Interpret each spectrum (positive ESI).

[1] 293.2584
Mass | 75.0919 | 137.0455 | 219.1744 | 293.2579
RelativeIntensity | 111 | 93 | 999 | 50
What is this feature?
Best ion formula, uncertain: C18H33N2O+. Confidence 0.61. RT 2.9 min.
Fragment ions: 75.0919 C3H11N2+; 219.1744 C15H23O+ (loss of C3H10N2); 293.2579 C18H33N2O+ precursor
Candidates for C18H32N2O [M+H]+, with the chance of each: 10% 4-[(3-aminopropylamino)methyl]-2,6-ditert-butylphenol, CC(C)(C)c1cc(CNCCCN)cc(C(C)(C)C)c1O; 90% other

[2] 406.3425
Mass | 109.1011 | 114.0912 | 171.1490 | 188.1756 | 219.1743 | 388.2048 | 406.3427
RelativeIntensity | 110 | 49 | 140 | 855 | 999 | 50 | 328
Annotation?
Best ion formula, uncertain: C24H44N3O2+. Confidence 0.79. RT 3.0 min.
Fragment ions: 109.1011 C8H13+; 114.0912 C6H12NO+; 171.1490 C9H19N2O+; 188.1756 C9H22N3O+; 219.1743 C15H23O+; 406.3427 C24H44N3O2+ precursor

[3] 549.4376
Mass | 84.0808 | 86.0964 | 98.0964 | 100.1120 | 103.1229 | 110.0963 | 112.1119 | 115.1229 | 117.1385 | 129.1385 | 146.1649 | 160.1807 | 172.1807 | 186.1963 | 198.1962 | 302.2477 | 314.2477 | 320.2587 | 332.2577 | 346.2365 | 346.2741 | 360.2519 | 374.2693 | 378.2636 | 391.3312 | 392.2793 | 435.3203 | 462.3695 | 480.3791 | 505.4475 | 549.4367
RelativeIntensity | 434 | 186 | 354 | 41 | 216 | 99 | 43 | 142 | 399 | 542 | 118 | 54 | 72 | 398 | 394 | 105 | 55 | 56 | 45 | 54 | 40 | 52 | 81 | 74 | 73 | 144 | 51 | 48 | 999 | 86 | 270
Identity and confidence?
Best ion formula, uncertain: C31H57N4O4+. Confidence 0.58. RT 3.0 min.
Fragment ions: 84.0808 C5H10N+; 86.0964 C5H12N+; 98.0964 C6H12N+; 100.1120 C6H14N+; 103.1229 C5H15N2+; 110.0963 C7H12N+; 112.1119 C7H14N+; 115.1229 C6H15N2+; 117.1385 C6H17N2+; 129.1385 C7H17N2+; 146.1649 C7H20N3+; 160.1807 C8H22N3+; 172.1807 C9H22N3+; 186.1963 C10H24N3+; 198.1962 C11H24N3+; 302.2477 C20H32NO+; 314.2477 C21H32NO+; 320.2587 C20H34NO2+; 332.2577 C21H34NO2+; 346.2365 C21H32NO3+; 346.2741 C22H36NO2+; 374.2693 C23H36NO3+; 378.2636 C22H36NO4+; 391.3312 C24H43N2O2+; 392.2793 C23H38NO4+; 435.3203 C25H43N2O4+; 462.3695 C27H48N3O3+ (loss of C4H9NO); 480.3791 C27H50N3O4+ (loss of C4H7N); 505.4475 C30H57N4O2+ (loss of CO2); 549.4367 C31H57N4O4+ precursor

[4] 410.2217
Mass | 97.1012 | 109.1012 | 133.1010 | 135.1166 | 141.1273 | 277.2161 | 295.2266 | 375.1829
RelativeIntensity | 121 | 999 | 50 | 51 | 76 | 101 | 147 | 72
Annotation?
By mass alone: 135.1166 C10H15+, 109.1012 C8H13+, 97.1012 C7H13+. RT 3.0 min.

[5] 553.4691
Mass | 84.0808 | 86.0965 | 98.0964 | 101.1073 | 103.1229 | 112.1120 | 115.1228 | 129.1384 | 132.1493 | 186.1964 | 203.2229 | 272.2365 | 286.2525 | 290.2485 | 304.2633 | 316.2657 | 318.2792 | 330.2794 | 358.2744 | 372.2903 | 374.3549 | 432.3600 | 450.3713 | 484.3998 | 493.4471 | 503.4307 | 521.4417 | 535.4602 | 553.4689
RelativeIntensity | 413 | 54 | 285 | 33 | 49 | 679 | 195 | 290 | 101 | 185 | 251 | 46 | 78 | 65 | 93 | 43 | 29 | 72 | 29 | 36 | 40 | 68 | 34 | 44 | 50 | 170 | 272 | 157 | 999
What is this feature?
Likely formula C31H60N4O4 ([M+H]+, ion C31H61N4O4+). Confidence 0.85. RT 3.0 min.
Fragment ions: 84.0808 C5H10N+; 86.0965 C5H12N+; 98.0964 C6H12N+; 101.1073 C5H13N2+; 103.1229 C5H15N2+; 112.1120 C7H14N+; 115.1228 C6H15N2+; 129.1384 C7H17N2+; 132.1493 C6H18N3+; 186.1964 C10H24N3+; 203.2229 C10H27N4+; 272.2365 C19H30N+; 286.2525 C20H32N+; 290.2485 C19H32NO+; 304.2633 C20H34NO+; 318.2792 C21H36NO+; 432.3600 C28H48O3+•; 493.4471 C29H57N4O2+ (loss of C2H4O2); 503.4307 C30H55N4O2+ (loss of CH6O2); 521.4417 C30H57N4O3+ (loss of CH4O); 535.4602 C31H59N4O3+ (loss of H2O); 553.4689 C31H61N4O4+ precursor

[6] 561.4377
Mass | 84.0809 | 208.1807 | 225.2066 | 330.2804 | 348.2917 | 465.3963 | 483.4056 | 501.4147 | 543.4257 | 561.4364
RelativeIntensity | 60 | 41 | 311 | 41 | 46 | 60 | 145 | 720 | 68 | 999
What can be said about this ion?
Likely formula C30H58N4O4 ([M+Na]+, ion C30H58N4NaO4+). This ion alone may not settle the call. Confidence 0.86. RT 3.0 min.
Fragment ions: 84.0809 C5H10N+; 208.1807 C12H22N3+; 225.2066 C12H25N4+; 330.2804 C22H36NO+; 348.2917 C22H38NO2+; 501.4147 C28H54N4NaO2+ (loss of C2H4O2); 543.4257 C30H56N4NaO3+ (loss of H2O); 561.4364 C30H58N4NaO4+ precursor

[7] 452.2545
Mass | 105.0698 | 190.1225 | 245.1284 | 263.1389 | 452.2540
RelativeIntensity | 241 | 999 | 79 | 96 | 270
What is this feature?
Best ion formula, uncertain: C26H34N3O4+. Confidence 0.87. RT 3.0 min.
Fragment ions: 105.0698 C8H9+; 190.1225 C12H16NO+; 245.1284 C14H17N2O2+; 263.1389 C14H19N2O3+; 452.2540 C26H34N3O4+ precursor

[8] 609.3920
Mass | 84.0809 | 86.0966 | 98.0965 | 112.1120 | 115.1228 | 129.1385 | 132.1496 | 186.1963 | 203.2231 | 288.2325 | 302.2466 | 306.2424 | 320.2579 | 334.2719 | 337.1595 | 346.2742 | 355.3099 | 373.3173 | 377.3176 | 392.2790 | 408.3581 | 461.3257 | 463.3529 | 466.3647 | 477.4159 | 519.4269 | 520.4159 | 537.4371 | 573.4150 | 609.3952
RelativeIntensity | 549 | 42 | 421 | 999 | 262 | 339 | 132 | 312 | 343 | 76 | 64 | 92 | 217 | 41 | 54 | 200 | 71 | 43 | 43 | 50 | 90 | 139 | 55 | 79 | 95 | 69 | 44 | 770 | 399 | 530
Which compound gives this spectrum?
Losses from the precursor: HCl to 573.4150. By mass alone: 132.1496 C6H18N3+, 129.1385 C7H17N2+, 115.1228 C6H15N2+, 112.1120 C7H14N+, 98.0965 C6H12N+, 84.0809 C5H10N+. Commonly read as 84.0809 (lysine or pipecolate immonium), though other structures fit. RT 3.1 min.

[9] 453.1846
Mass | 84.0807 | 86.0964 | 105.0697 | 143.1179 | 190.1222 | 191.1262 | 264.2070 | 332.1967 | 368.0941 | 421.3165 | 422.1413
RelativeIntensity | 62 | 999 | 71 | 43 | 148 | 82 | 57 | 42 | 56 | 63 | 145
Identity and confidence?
Losses from the precursor: CH5N to 422.1413. By mass alone: 105.0697 C8H9+, 86.0964 C5H12N+, 84.0807 C5H10N+. RT 3.1 min.

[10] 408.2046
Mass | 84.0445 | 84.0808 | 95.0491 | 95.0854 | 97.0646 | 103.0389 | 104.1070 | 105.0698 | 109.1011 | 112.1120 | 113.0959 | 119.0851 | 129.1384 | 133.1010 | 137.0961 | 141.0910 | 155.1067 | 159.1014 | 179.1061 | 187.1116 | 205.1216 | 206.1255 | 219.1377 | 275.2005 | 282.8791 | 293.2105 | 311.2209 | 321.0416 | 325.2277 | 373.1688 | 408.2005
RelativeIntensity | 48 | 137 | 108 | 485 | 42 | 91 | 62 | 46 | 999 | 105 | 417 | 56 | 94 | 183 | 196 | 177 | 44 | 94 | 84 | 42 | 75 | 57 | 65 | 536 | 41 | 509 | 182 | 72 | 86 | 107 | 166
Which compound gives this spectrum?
Losses from the precursor: H2O + NH3 to 373.1688. By mass alone: 133.1010 C10H13+, 129.1384 C7H17N2+, 119.0851 C9H11+, 112.1120 C7H14N+, 109.1011 C8H13+, 104.1070 C5H14NO+, 103.0389 C4H7O3+, 95.0854 C7H11+, 84.0808 C5H10N+. RT 3.1 min.

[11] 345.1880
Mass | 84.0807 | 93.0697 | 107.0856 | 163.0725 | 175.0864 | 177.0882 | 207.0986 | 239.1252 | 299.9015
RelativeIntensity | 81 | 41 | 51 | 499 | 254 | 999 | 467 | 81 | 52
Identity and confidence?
By mass alone: 107.0856 C8H11+, 84.0807 C5H10N+. RT 3.1 min.

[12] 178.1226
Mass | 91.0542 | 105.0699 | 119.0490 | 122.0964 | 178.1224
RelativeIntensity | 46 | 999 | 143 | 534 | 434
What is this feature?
Likely N-Phenethylpropionamide, CCC(=O)NCCc1ccccc1 (C11H15NO, [M+H]+). Likely class: Benzene and substituted derivatives. Confidence 0.77. RT 3.1 min.
Fragment ions: 91.0542 C7H7+ benzyl/tropylium; 105.0699 C8H9+ (*CCc1ccccc1); 119.0490 C8H7O+ (loss of C3H9N); 122.0964 C8H12N+ (*NCCc1ccccc1); 178.1224 C11H16NO+ precursor
Candidates for C11H15NO [M+H]+, with the chance of each: 77% N-Phenethylpropionamide, CCC(=O)NCCc1ccccc1; 23% other

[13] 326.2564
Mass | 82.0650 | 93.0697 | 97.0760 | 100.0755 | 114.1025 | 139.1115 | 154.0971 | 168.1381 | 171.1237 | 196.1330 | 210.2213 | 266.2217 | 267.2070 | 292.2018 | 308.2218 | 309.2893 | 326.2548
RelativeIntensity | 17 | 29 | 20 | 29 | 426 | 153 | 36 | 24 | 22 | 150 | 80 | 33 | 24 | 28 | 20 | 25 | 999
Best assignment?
Likely formula C16H31N5O2 ([M+H]+, ion C16H32N5O2+). Confidence 0.81. RT 3.1 min.
Fragment ions: 82.0650 C5H8N+; 93.0697 C7H9+; 97.0760 C5H9N2+; 100.0755 C5H10NO+; 114.1025 C5H12N3+; 139.1115 C9H15O+; 154.0971 C7H12N3O+; 168.1381 C10H18NO+; 171.1237 C7H15N4O+; 196.1330 C11H18NO2+; 210.2213 C14H28N+; 266.2217 C15H28N3O+ (loss of CH4N2O); 267.2070 C15H27N2O2+ (loss of CH5N3); 326.2548 C16H32N5O2+ precursor
Candidates for C16H31N5O2 [M+H]+, with the chance of each: 15% CCCCCCC=CC(=O)NCC(=O)NCCCCNC(=N)N (in silico); 85% other

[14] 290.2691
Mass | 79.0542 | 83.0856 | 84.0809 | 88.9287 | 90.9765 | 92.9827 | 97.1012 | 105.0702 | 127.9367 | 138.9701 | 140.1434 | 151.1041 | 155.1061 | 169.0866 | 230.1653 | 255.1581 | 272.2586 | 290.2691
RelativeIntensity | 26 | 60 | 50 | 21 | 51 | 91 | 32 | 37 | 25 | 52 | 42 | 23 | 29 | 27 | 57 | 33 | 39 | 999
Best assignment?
Losses from the precursor: H2O to 272.2586. By mass alone: 84.0809 C5H10N+, 83.0856 C6H11+, 79.0542 C6H7+. Commonly read as 84.0809 (lysine or pipecolate immonium), though other structures fit. RT 3.1 min.

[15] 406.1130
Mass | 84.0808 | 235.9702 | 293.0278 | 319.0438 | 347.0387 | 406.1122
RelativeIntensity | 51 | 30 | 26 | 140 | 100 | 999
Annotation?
Formula candidates: C19H25BrN3O2+ (100% of fragment height). Losses from the precursor: C3H9N to 347.0387. By mass alone: 84.0808 C5H10N+. Commonly read as 84.0808 (lysine or pipecolate immonium), though other structures fit. RT 3.1 min.

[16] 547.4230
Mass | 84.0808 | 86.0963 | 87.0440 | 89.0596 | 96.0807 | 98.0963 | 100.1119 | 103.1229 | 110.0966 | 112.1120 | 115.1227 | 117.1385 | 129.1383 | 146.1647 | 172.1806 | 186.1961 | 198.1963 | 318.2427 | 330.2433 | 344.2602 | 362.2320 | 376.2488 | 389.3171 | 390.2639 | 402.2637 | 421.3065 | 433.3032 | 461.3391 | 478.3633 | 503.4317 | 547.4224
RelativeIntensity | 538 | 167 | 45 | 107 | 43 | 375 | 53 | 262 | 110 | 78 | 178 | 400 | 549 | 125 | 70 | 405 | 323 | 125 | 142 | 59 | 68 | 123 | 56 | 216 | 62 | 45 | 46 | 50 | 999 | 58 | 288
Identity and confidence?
By mass alone: 172.1806 C9H22N3+, 146.1647 C7H20N3+, 129.1383 C7H17N2+, 117.1385 C6H17N2+, 115.1227 C6H15N2+, 112.1120 C7H14N+, 110.0966 C7H12N+, 103.1229 C5H15N2+, 100.1119 C6H14N+, 98.0963 C6H12N+, 89.0596 C4H9O2+, 86.0963 C5H12N+, 84.0808 C5H10N+. Commonly read as 86.0963 (leucine or isoleucine immonium), 84.0808 (lysine or pipecolate immonium), though other structures fit. RT 3.1 min.

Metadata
Species: Tunicata
Mass spectrometer: Q Exactive
Preparation in this study: Frozen tunicate tissue extracted with dichloromethane-methanol (2:1); reverse phase C18 LC, ESI positive, Q Exactive.
Method: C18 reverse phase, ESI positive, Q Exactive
Material: tunicate tissue
Extract: dichloromethane-methanol (2:1)
Dataset: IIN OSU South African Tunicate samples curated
